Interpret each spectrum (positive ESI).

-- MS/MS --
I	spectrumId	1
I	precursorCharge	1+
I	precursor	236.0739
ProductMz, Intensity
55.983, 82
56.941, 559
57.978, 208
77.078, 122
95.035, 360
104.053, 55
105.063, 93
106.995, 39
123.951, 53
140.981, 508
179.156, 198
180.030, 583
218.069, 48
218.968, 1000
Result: The ion is C12H14NO2S+. A better scan would help confirm this. Much of the strong signal is not assigned to this ion. Retention 13.6 min.

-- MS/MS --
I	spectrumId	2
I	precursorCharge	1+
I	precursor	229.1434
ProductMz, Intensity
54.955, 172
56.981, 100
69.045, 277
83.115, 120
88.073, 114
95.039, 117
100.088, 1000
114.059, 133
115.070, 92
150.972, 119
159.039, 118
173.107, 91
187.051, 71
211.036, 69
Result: Tentative composition C12H21O4+. Retention 13.6 min.

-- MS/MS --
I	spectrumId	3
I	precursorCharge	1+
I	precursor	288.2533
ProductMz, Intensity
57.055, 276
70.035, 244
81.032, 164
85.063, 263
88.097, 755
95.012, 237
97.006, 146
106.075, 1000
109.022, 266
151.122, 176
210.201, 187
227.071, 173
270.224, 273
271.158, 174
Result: Tentative composition C16H34NO3+. Much of the strong signal is not assigned to this ion. Retention 13.6 min.

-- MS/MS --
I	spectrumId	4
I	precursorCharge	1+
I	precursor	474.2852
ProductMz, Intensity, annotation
58.995, 61, 
60.026, 263, 
119.036, 1000, C7H5NO+•
123.109, 139, 
129.040, 69, 
133.057, 95, 
135.011, 100, 
198.138, 69, 
199.002, 67, 
215.998, 286, 
259.890, 81, 
332.876, 88, 
403.333, 119, 
438.275, 82, 
Result: Tentative composition C27H40NO6+. Retention 13.6 min.

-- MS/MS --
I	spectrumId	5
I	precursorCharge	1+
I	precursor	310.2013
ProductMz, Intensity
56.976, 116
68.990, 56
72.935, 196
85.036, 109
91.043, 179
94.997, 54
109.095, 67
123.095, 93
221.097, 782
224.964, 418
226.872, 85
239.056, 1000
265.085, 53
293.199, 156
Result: Tentative composition C17H28NO4+. Much of the strong signal is not assigned to this ion. Retention 13.6 min.

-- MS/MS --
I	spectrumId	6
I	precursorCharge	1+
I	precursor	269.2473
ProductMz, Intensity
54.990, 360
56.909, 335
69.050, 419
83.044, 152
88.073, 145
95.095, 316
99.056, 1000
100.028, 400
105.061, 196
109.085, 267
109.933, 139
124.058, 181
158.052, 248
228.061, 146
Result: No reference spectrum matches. No formula scored well. Retention 13.6 min.

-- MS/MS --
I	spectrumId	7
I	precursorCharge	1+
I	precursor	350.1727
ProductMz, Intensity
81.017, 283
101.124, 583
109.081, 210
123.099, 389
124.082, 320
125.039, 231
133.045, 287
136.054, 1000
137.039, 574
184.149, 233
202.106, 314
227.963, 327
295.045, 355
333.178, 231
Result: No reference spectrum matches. No formula scored well. Retention 13.6 min.

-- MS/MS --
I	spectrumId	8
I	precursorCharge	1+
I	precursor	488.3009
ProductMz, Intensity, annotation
74.105, 695, 
111.147, 40, 
119.106, 1000, C6H15O2+
121.100, 49, C9H13+
123.092, 41, 
127.081, 51, 
129.081, 46, 
135.068, 252, C8H9NO+•
231.186, 37, 
281.032, 41, 
327.236, 46, 
415.145, 74, 
470.252, 61, 
470.918, 45, 
Result: Tentative composition C28H42NO6+. Retention 13.6 min.

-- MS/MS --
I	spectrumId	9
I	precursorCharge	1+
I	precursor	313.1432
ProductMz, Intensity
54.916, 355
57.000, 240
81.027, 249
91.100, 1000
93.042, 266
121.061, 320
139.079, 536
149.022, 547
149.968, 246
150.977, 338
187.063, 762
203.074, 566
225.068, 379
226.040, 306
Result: Tentative composition C19H21O4+. Much of the strong signal is not assigned to this ion. Retention 13.6 min.

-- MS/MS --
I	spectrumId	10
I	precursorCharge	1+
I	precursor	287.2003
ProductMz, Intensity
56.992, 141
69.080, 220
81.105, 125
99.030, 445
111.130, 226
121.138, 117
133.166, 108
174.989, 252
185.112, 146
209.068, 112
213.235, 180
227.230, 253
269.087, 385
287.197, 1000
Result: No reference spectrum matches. No formula scored well. Retention 13.6 min.

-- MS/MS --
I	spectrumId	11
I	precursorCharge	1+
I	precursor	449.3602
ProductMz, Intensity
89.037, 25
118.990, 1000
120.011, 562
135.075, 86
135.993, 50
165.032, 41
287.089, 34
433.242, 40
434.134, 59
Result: The ion is C26H50NaO4+. This ion alone may not settle the call. Much of the strong signal is not assigned to this ion. Retention 13.6 min.

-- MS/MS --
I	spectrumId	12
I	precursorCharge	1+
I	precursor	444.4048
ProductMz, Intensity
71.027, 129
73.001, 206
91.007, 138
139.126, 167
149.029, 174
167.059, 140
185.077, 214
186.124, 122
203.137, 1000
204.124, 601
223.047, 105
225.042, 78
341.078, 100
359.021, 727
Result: Tentative composition C26H54NO4+. Much of the strong signal is not assigned to this ion. Retention 13.6 min.

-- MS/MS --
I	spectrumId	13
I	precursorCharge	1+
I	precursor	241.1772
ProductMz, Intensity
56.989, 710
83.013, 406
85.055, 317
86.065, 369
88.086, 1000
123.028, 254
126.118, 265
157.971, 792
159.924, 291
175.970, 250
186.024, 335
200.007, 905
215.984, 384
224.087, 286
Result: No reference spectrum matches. No formula scored well. Retention 13.6 min.

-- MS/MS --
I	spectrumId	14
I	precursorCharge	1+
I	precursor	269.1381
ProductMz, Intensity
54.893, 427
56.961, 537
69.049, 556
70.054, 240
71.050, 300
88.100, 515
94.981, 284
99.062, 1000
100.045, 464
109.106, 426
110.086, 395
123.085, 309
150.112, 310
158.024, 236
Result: Tentative composition C14H21O5+. This ion alone may not settle the call. Much of the strong signal is not assigned to this ion. Retention 13.6 min.

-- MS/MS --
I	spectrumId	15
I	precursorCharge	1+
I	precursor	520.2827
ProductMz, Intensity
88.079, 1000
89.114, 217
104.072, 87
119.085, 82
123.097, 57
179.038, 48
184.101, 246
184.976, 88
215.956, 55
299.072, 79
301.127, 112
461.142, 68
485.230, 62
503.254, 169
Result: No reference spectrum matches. No formula scored well. Mass differences fit NH3 to 503.254. Retention 13.6 min.

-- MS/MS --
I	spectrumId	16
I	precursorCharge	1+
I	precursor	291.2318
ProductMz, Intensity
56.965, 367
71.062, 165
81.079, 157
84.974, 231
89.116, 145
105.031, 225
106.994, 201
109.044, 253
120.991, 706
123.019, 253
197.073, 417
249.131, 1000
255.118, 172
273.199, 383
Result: Tentative composition C19H31O2+. Much of the strong signal is not assigned to this ion. Retention 13.6 min.

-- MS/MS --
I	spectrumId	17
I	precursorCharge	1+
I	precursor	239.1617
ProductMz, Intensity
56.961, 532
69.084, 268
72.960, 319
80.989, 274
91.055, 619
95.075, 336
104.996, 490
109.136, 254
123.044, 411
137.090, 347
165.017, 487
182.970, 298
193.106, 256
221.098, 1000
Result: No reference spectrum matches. No formula scored well. Retention 13.6 min.

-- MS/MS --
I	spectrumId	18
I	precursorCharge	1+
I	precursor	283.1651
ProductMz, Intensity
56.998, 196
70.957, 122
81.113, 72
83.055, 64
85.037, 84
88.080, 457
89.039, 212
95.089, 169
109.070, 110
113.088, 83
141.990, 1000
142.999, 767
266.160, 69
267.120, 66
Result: Tentative composition C14H23N2O4+. A better scan would help confirm this. Much of the strong signal is not assigned to this ion. Retention 13.6 min.

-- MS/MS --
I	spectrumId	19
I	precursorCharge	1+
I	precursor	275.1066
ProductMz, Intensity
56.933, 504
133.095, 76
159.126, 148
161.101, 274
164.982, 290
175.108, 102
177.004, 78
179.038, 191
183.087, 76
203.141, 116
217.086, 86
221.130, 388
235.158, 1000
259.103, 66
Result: The ion is C19H15O2+. A better scan would help confirm this. Much of the strong signal is not assigned to this ion. Retention 13.6 min.

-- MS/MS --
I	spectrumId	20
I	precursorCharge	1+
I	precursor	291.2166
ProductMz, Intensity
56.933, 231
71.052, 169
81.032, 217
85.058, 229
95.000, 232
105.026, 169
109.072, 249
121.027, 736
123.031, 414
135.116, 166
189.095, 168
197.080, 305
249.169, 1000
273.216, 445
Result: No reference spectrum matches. No formula scored well. Mass differences fit C3H6 to 249.169. Retention 13.6 min.

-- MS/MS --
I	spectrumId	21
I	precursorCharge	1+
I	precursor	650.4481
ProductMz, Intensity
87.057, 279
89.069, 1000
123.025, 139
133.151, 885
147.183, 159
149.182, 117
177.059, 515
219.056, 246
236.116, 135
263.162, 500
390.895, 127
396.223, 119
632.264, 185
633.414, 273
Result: Tentative composition C33H64NO11+. A better scan would help confirm this. Retention 13.6 min.

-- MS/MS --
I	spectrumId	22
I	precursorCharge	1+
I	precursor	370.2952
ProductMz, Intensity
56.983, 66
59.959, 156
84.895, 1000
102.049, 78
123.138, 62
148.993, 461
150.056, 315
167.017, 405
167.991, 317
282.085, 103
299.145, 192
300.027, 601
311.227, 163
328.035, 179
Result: Tentative composition C21H40NO4+. Much of the strong signal is not assigned to this ion. Retention 13.6 min.

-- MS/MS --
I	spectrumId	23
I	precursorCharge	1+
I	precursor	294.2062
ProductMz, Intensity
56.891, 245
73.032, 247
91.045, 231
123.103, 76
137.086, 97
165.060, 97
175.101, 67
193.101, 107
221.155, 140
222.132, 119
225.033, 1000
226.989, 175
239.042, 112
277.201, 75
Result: Tentative composition C17H28NO3+. Much of the strong signal is not assigned to this ion. Retention 13.6 min.

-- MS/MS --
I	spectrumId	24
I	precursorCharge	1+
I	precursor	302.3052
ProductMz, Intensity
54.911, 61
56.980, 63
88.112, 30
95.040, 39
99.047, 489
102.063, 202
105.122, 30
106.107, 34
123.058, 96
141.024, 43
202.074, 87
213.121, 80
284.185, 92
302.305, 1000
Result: Tentative composition C18H40NO2+. Retention 13.6 min.

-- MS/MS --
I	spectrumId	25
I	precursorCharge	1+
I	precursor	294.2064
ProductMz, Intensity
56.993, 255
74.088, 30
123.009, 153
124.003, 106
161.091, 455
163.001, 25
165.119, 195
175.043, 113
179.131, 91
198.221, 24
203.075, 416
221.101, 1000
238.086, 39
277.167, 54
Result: Tentative composition C17H28NO3+. Much of the strong signal is not assigned to this ion. Retention 13.6 min.

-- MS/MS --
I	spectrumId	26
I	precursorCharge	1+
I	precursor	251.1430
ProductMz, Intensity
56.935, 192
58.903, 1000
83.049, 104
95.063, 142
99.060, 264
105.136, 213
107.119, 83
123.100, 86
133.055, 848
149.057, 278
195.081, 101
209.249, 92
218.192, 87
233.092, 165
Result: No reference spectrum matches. No formula scored well. Mass differences fit C4H8 to 195.081. Retention 13.6 min.

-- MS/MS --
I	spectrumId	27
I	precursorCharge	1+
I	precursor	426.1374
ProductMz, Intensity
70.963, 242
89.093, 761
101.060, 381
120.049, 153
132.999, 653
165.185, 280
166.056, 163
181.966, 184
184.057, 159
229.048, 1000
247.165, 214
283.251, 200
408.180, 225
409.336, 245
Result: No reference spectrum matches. No formula scored well. Retention 13.6 min.

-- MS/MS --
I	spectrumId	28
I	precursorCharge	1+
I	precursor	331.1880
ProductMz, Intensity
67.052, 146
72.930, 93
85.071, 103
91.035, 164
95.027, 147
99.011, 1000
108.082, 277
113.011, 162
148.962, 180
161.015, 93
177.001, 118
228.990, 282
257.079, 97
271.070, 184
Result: Tentative composition C18H28NaO4+. A better scan would help confirm this. Much of the strong signal is not assigned to this ion. Retention 13.6 min.

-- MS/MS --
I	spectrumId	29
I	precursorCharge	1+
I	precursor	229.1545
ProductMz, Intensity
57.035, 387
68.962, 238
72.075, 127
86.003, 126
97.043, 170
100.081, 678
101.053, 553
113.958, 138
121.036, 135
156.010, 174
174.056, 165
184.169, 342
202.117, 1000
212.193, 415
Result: Tentative composition C11H21N2O3+. A better scan would help confirm this. Much of the strong signal is not assigned to this ion. Retention 13.6 min.

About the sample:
Organism or sample type: Homo sapiens
Mass spectrometer: Orbitrap Eclipse
Study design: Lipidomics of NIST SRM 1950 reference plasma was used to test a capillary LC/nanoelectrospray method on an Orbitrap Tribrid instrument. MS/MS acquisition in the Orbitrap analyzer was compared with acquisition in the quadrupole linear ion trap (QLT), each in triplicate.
Method: MS/MS in quadrupole linear ion trap
Material: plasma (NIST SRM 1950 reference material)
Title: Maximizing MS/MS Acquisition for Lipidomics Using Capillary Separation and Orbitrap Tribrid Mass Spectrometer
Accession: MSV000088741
